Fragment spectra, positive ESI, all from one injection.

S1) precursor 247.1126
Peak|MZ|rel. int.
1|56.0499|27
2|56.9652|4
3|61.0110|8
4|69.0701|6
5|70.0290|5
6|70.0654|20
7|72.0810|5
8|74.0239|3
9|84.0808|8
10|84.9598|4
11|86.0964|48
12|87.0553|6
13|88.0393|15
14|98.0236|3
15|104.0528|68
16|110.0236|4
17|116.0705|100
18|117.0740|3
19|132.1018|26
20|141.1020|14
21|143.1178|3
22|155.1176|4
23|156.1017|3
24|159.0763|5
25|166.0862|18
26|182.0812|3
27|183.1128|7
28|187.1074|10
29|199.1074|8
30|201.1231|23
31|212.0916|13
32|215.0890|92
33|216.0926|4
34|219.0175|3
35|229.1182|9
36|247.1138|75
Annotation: Small ions: 159.0763 C6H11N2O3+, 132.1018 C6H14NO2+, 116.0705 C5H10NO2+, 88.0393 C3H6NO2+, 87.0553 C3H7N2O+, 86.0964 C5H12N+, 84.0808 C5H10N+, 70.0654 C4H8N+, 69.0701 C5H9+, 56.0499 C3H6N+. Eluted at 35 s.

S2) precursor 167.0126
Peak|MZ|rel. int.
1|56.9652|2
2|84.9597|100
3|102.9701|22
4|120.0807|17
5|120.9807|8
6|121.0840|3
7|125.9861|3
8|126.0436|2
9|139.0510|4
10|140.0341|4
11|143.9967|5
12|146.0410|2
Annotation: Reads as calcium adduct ion (CaC5H7N2O2+). Eluted at 38 s.

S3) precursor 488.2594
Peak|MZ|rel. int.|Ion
1|70.0654|56|C4H8N+
2|72.0811|7|C4H10N+
3|73.0287|7|C3H5O2+
4|86.0965|15|C5H12N+
5|98.0601|10|C5H8NO+
6|98.0965|11|C6H12N+
7|116.0706|16|C5H10NO2+
8|126.0551|9|C6H8NO2+
9|136.0756|7|C8H10NO+
10|164.1069|28|C10H14NO+
11|166.0868|6|C9H12NO2+
12|182.0811|12|C9H12NO3+
13|194.1172|33|C11H16NO2+
14|211.1445|7|C11H19N2O2+
15|212.1279|47|C11H18NO3+
16|213.1232|73|C10H17N2O3+
17|217.1176|12|C9H17N2O4+
18|230.1384|100|C11H20NO4+
19|231.1425|6|
20|239.1025|8|C11H15N2O4+
21|248.1485|13|C11H22NO5+
22|261.1594|44|C15H21N2O2+
23|289.1533|12|
24|291.1698|27|C16H23N2O3+
25|309.1801|54|C16H25N2O4+
26|326.2077|7|C16H28N3O4+
27|337.1754|13|C17H25N2O5+
28|339.1571|11|C19H21N3O3+•
29|404.2179|58|C21H30N3O5+ (loss of CH8O4)
30|405.2214|6|
31|428.8531|8|
32|434.2289|22|C22H32N3O6+ (loss of 3 H2O)
33|452.2387|54|C22H34N3O7+ (loss of 2 H2O)
34|453.2437|7|
35|470.2487|6|C22H36N3O8+ (loss of H2O)
36|488.2549|6|C22H38N3O9+ (precursor)
Annotation: Ion C22H38N3O9+, likely [M+H]+ of C22H37N3O9; structure open. Eluted at 36 s.
Structure candidates for C22H37N3O9 [M+H]+, most likely first: CC(C)CC(NCC(=O)C(O)C(O)C(O)CO)C(=O)N1CCCC1C(=O)N1CCCC1C(=O)O (in silico): 0.09; CCC(C)C(NCC(=O)C(O)C(O)C(O)CO)C(=O)N1CCCC1C(=O)N1CCCC1C(=O)O (in silico): 0.05; something else: 0.86

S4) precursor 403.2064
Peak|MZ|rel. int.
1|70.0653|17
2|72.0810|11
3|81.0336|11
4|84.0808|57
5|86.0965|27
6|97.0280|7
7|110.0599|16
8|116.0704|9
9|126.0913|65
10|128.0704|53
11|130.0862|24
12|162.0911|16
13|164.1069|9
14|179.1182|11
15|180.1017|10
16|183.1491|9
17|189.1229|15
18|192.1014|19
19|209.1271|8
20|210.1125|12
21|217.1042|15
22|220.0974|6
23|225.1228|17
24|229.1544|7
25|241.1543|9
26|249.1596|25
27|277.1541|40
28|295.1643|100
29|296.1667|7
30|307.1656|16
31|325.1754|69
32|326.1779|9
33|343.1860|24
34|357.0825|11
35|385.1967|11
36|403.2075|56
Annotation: Tentative formulas, best first: C18H31N2O8+, score 0.73. The first would be C18H30N2O8 as [M+H]+. Assuming C18H31N2O8+: peaks explained: 385.1967 C18H29N2O7+, 343.1860 C16H27N2O6+, 325.1754 C16H25N2O5+, 307.1656 C16H23N2O4+, 295.1643 C15H23N2O4+, 277.1541 C15H21N2O3+, 249.1596 C14H21N2O2+, 241.1543 C12H21N2O3+, 229.1544 C11H21N2O3+, 225.1228 C11H17N2O3+, 220.0974 C12H14NO3+, 210.1125 C11H16NO3+, 192.1014 C11H14NO2+, 189.1229 C8H17N2O3+, 183.1491 C10H19N2O+, 180.1017 C10H14NO2+, 179.1182 C10H15N2O+, 164.1069 C10H14NO+, 162.0911 C10H12NO+, 130.0862 C6H12NO2+, 128.0704 C6H10NO2+, 126.0913 C7H12NO+, 116.0704 C5H10NO2+, 110.0599 C6H8NO+, 97.0280 C5H5O2+, 86.0965 C5H12N+, 84.0808 C5H10N+, 81.0336 C5H5O+, 72.0810 C4H10N+, 70.0653 C4H8N+. Precursor loses H2O to 385.1967, C2H4O2 to 343.1860. Eluted at 38 s.

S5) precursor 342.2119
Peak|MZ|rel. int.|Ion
1|70.0654|23|
2|72.0811|12|
3|84.0810|19|
4|86.0964|26|
5|87.0441|34|C4H7O2+
6|87.0551|6|
7|89.0597|73|C4H9O2+
8|90.0548|6|
9|103.0389|100|C4H7O3+
10|103.0751|7|C5H11O2+
11|103.1229|14|
12|104.0705|16|
13|131.0703|23|C6H11O3+
14|133.0611|13|
15|133.0859|45|
16|141.1024|12|
17|147.0656|12|C6H11O4+
18|163.0973|10|C7H15O4+
19|164.1068|7|C10H14NO+
20|167.0939|7|
21|175.0969|15|C8H15O4+
22|177.1124|17|C8H17O4+
23|191.0910|9|
24|193.1068|7|C8H17O5+
25|210.1346|14|C8H20NO5+
26|211.1079|23|
27|216.0541|10|
28|234.0656|7|
29|250.1444|6|
30|251.1488|13|C11H23O6+ (loss of C3H9NO2)
31|269.1590|16|C11H25O7+ (loss of C3H7NO)
32|279.1432|13|C12H23O7+ (loss of C2H9NO)
33|282.1682|8|
34|296.1967|8|
35|297.1539|61|C12H25O8+ (loss of C2H7N)
36|314.8805|6|
Annotation: Tentative composition C14H32NO8+. This scan alone may not settle the call. Eluted at 36 s.

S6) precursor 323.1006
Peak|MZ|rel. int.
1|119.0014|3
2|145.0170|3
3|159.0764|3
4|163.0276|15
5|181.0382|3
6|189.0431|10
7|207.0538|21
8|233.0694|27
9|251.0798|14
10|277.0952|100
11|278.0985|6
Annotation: Reads as metal adduct ion. Eluted at 34 s.

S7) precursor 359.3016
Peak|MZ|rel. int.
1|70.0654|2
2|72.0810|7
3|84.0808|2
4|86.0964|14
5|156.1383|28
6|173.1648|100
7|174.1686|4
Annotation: Tentative formulas, best first: C18H39N4O3+, score 0.65. The first would be C18H38N4O3 as [M+H]+. Assuming C18H39N4O3+: fragment formulas: 173.1648 C9H21N2O+, 156.1383 C9H18NO+, 86.0964 C5H12N+, 72.0810 C4H10N+. Eluted at 35 s.

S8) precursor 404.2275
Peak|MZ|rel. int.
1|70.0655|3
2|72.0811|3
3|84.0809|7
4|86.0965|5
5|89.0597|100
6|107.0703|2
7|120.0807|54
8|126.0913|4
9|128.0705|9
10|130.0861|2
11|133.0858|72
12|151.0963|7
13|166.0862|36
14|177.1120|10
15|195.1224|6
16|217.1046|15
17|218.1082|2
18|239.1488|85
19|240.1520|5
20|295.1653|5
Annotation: Tentative formulas, best first: C19H34NO8+, score 0.76. Assuming C19H34NO8+: peaks explained: 239.1488 C10H23O6+, 195.1224 C8H19O5+, 177.1120 C8H17O4+, 166.0862 C9H12NO2+, 151.0963 C6H15O4+, 89.0597 C4H9O2+. Eluted at 34 s.

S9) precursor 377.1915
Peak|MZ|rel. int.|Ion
1|70.0654|14|C4H8N+
2|72.0810|20|C4H10N+
3|84.0443|16|C4H6NO+
4|84.0808|20|C5H10N+
5|86.0965|40|C5H12N+
6|89.0595|7|C4H9O2+
7|102.0550|11|C4H8NO2+
8|104.0530|7|
9|116.0705|32|C5H10NO2+
10|121.0647|100|C8H9O+
11|122.0682|14|
12|128.0703|18|C6H10NO2+
13|130.0503|7|C5H8NO3+
14|130.0863|8|C6H12NO2+
15|132.1019|11|C6H14NO2+
16|133.0860|8|
17|137.0596|6|C8H9O2+
18|138.0913|48|C8H12NO+
19|139.0948|8|
20|150.0912|14|C9H12NO+
21|198.1123|12|C10H16NO3+
22|201.1233|23|C9H17N2O3+
23|215.1392|11|C10H19N2O3+
24|216.1230|45|C10H18NO4+
25|217.0826|13|C8H13N2O5+
26|218.1025|8|C9H16NO5+
27|227.2005|39|C14H27O2+
28|229.1542|18|C11H21N2O3+
29|234.1341|7|C10H20NO5+
30|245.0768|7|C9H13N2O6+
31|293.1488|63|C15H21N2O4+ (loss of CH8O4)
32|319.1354|11|
33|341.1707|63|C16H25N2O6+ (loss of 2 H2O)
34|342.1723|7|
35|359.1806|13|C16H27N2O7+ (loss of H2O)
36|360.1210|9|
Annotation: Ion C16H29N2O8+, likely [M+H]+ of C16H28N2O8; structure open. Eluted at 38 s.

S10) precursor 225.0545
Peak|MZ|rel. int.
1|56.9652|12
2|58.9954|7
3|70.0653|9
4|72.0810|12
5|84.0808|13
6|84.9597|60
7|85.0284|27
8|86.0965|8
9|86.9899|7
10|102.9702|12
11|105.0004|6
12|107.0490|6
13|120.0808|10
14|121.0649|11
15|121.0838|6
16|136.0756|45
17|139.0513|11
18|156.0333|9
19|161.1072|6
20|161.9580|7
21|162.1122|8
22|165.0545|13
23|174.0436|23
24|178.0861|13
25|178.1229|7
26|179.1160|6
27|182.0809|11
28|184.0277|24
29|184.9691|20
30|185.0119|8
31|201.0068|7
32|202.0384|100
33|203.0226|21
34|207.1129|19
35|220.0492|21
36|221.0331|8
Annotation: Reads as calcium adduct ion (CaC8H13N2O3+). This scan alone may not settle the call. Eluted at 37 s.

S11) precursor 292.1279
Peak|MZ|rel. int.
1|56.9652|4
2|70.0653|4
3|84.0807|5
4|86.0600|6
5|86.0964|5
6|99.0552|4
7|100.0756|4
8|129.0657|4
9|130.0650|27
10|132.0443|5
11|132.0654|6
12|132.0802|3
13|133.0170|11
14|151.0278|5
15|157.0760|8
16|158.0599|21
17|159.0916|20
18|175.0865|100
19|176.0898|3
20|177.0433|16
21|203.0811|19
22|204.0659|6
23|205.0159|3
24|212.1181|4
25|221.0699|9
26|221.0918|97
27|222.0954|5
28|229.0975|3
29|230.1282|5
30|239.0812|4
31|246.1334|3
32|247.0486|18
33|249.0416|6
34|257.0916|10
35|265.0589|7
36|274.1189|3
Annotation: Reads as calcium adduct ion (CaC8H25N2O5Na+). Eluted at 34 s.

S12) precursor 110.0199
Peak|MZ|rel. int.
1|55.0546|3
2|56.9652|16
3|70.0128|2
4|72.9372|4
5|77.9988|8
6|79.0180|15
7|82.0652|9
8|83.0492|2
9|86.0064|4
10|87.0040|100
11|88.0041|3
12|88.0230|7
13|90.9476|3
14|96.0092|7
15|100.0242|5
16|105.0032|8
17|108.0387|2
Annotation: Reads as magnesium adduct ion (MgC2H4N3O+). This scan alone may not settle the call. Eluted at 37 s.

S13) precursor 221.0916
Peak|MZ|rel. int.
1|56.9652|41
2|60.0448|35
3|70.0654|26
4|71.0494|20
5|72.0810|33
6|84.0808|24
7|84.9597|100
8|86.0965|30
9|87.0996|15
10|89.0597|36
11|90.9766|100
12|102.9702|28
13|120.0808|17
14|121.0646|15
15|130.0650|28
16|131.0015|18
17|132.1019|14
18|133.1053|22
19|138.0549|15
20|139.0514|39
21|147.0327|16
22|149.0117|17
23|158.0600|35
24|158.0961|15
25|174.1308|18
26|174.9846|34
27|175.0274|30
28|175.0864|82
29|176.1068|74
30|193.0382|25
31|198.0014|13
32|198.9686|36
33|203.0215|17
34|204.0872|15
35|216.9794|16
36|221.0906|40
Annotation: Composition C11H13N2O3+; not identified further. This scan alone may not settle the call. Eluted at 37 s.

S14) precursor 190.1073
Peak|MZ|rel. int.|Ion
1|56.9652|3|
2|69.0701|4|
3|70.0654|2|
4|72.0810|8|C4H10N+
5|73.0843|4|
6|74.0602|2|
7|75.0555|12|
8|84.0808|2|
9|84.9597|8|
10|85.0284|2|
11|86.0964|100|C5H12N+
12|87.0996|10|
13|100.0756|5|C5H10NO+ (loss of C3H6O3)
14|101.0790|5|
15|102.0550|3|
16|105.9629|2|
17|120.0654|3|
18|121.9659|3|
19|130.1124|2|
20|130.1226|3|
21|132.1018|51|C6H14NO2+ (loss of C2H2O2)
22|133.1053|5|
23|143.1178|48|
24|144.1215|6|
25|147.1393|2|
26|163.0276|2|
27|163.1231|3|
28|172.1527|5|
Annotation: Composition C8H16NO4+; not identified further. Likely class: Carboxylic acids and derivatives. This scan alone may not settle the call. Eluted at 35 s.

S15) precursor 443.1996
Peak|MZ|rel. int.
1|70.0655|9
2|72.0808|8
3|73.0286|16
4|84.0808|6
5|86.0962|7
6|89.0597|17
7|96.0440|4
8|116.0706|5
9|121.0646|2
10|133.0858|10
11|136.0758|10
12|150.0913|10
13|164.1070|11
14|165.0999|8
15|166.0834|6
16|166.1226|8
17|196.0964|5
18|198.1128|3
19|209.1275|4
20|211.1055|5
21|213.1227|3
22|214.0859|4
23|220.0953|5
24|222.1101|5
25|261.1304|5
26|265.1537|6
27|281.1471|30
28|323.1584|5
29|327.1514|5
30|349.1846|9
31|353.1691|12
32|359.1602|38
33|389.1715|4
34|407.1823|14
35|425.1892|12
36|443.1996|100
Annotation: Tentative formulas, best first: C20H31N2O9+, score 0.13. Precursor loses H2O to 425.1892, C6H10O5 to 281.1471. Small ions: 166.1226 C10H16NO+, 164.1070 C10H14NO+, 150.0913 C9H12NO+, 136.0758 C8H10NO+, 116.0706 C5H10NO2+, 89.0597 C4H9O2+, 86.0962 C5H12N+, 84.0808 C5H10N+, 73.0286 C3H5O2+, 72.0808 C4H10N+, 70.0655 C4H8N+. Eluted at 39 s.

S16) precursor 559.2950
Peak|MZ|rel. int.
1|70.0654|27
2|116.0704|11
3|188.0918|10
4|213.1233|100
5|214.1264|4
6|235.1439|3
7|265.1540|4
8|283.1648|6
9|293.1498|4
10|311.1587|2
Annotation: Small ions: 116.0704 C5H10NO2+, 70.0654 C4H8N+. Eluted at 35 s.

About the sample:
Source: Homo sapiens
Mass spectrometer: Q Exactive
Study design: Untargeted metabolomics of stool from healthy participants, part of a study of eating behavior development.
Sample: clinical group: healthy; material: stool; method: C18 RP-UHPLC, Q Exactive, positive mode; extract: ethanol-water (9:1)
Study: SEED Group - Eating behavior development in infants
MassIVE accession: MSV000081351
